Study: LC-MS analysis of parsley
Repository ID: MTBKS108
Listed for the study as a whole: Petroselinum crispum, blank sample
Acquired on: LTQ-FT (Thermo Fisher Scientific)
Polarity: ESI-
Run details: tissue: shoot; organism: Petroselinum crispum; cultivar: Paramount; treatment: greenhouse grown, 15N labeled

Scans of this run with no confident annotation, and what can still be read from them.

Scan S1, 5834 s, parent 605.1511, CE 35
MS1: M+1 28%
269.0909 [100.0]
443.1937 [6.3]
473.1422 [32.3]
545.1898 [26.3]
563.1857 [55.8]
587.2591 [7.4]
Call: Ion formula probably C28H29O15-. A better scan would help confirm this. Much of the strong signal is not assigned to this ion.

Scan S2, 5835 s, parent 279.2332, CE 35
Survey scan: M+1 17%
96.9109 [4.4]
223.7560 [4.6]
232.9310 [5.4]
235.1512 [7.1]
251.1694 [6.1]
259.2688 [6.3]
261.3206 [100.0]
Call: Ion formula probably C18H31O2-. A better scan would help confirm this. Much of the strong signal is not assigned to this ion.

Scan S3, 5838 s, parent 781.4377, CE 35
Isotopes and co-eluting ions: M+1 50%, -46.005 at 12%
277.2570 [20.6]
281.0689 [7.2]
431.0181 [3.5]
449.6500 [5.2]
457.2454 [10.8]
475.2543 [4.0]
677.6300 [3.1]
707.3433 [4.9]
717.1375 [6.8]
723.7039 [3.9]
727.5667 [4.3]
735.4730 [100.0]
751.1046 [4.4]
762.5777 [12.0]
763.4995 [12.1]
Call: Ion formula probably C41H65O14-. Much of the strong signal is not assigned to this ion.

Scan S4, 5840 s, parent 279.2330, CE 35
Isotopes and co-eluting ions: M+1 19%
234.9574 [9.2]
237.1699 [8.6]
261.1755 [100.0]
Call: Ion formula probably C18H31O2-. Much of the strong signal is not assigned to this ion.

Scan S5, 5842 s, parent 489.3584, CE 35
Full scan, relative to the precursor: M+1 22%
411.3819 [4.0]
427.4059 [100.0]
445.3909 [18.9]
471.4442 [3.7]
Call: Ion formula probably C30H49O5-. A better scan would help confirm this. Much of the strong signal is not assigned to this ion.

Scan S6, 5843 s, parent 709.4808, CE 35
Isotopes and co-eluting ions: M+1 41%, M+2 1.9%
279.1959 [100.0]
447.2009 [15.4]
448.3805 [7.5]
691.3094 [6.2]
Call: Likely CCCCCC=CCC=CCCCCCCCC(=O)OCC(COP(=O)(O)OC)OC(=O)CCCCCCCC=CCC=CCCCCC or a close isomer (C40H71O8P, [M-H]-). Likely class: Glycerophospholipids. A better scan would help confirm this.
Assigned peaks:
279.1959 = C17H27O3-

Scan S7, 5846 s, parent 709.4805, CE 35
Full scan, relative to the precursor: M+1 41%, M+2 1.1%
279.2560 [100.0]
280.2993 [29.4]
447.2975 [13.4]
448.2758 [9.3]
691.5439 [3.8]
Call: Ion formula probably C40H70O8P-. A better scan would help confirm this. Much of the strong signal is not assigned to this ion.

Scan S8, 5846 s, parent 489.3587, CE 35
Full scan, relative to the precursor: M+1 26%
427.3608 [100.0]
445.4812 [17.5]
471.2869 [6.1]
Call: Ion formula probably C30H49O5-. A better scan would help confirm this.

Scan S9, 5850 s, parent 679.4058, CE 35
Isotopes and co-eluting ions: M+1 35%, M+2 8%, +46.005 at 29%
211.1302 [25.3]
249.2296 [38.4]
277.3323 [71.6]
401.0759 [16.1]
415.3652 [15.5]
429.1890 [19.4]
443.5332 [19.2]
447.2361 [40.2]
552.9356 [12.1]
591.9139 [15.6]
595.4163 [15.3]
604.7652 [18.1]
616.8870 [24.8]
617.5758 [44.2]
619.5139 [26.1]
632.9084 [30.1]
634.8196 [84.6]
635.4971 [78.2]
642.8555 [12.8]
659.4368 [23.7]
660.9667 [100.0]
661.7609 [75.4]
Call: Ion formula probably C37H59O11-. Much of the strong signal is not assigned to this ion.

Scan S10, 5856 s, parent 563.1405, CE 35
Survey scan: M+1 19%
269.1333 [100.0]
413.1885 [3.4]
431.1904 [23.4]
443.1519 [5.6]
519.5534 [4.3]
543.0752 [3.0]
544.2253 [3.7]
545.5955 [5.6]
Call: Ion formula probably C26H27O14-. A better scan would help confirm this.
Structure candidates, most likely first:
Apiin, O=c1cc(-c2ccc(O)cc2)oc2cc(OC3OC(CO)C(O)C(O)C3OC3OCC(O)(CO)C3O)cc(O)c12 as [M-H]- 0.16
6'-Malonyl-3-Glu Medicarpin (NMR), COc1ccc2c(c1)OC1c3ccc(OC4OC(COC(=O)CC(=O)O)C(O)C(O)C4O)cc3OCC21 as [M+HCOO]- 0.11
none of these 0.73
Assigned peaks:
269.1333 = C21H17-

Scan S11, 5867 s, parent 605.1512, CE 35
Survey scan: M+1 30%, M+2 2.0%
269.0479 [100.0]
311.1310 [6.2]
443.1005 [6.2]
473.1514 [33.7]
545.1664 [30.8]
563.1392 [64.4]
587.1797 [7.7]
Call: Ion formula probably C28H29O15-.

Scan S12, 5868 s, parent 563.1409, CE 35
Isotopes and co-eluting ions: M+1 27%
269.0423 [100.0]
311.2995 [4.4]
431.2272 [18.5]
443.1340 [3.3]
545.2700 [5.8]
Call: Likely formula C26H28O14 ([M-H]-, ion C26H27O14-).

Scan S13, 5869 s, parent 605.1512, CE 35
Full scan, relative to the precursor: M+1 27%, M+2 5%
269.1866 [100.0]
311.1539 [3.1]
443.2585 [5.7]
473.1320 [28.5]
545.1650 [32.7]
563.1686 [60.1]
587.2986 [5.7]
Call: Ion formula probably C28H29O15-. A better scan would help confirm this. Much of the strong signal is not assigned to this ion.

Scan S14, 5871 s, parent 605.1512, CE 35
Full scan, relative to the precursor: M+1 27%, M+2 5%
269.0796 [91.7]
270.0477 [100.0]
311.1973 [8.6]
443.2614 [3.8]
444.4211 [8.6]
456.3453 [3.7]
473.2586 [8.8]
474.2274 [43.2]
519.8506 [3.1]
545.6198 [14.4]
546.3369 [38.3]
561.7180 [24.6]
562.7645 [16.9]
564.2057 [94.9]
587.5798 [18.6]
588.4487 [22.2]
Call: Ion formula probably C28H29O15-. Much of the strong signal is not assigned to this ion.

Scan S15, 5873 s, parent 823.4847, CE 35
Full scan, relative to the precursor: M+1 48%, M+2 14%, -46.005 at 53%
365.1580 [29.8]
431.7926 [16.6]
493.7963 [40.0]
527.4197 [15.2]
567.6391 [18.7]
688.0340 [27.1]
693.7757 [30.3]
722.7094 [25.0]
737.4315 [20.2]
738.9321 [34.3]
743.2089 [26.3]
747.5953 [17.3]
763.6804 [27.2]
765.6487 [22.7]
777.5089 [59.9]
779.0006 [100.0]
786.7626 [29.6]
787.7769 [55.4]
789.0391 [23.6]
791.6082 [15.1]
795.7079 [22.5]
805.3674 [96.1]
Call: Ion formula probably C44H71O14-. Much of the strong signal is not assigned to this ion.

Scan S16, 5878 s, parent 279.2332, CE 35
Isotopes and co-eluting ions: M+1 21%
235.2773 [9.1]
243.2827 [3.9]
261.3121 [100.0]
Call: Ion formula probably C18H31O2-. Possibly formed in the source. Much of the strong signal is not assigned to this ion.

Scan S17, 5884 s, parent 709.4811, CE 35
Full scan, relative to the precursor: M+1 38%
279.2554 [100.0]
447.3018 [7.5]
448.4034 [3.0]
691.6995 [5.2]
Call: Ion formula C40H70O8P-; adduct and structure open. A better scan would help confirm this. Much of the strong signal is not assigned to this ion.

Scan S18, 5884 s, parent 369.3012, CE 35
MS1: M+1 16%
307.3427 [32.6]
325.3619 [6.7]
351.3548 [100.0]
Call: Ion formula probably C22H41O4-. Much of the strong signal is not assigned to this ion.

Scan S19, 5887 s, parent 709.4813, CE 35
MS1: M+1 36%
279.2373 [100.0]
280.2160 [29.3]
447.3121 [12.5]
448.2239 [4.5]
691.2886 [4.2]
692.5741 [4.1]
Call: Ion formula C40H70O8P-; adduct and structure open. A better scan would help confirm this. Much of the strong signal is not assigned to this ion.

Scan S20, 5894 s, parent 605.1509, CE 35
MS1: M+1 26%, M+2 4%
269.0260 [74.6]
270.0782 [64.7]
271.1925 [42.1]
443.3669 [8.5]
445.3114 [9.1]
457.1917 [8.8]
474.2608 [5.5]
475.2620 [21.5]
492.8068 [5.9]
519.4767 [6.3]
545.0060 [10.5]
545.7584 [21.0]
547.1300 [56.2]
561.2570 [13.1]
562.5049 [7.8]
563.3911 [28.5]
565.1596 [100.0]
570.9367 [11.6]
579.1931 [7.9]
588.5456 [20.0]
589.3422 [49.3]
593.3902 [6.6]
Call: Ion formula probably C28H29O15-. A better scan would help confirm this. Much of the strong signal is not assigned to this ion.

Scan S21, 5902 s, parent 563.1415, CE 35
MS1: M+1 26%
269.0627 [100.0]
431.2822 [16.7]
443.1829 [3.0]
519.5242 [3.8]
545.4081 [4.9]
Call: Ion formula probably C26H27O14-. A better scan would help confirm this.

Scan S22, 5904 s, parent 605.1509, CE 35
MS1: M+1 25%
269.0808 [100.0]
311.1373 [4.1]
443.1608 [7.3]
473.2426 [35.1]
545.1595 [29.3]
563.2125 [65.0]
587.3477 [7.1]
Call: Ion formula probably C28H29O15-. A better scan would help confirm this. Much of the strong signal is not assigned to this ion.
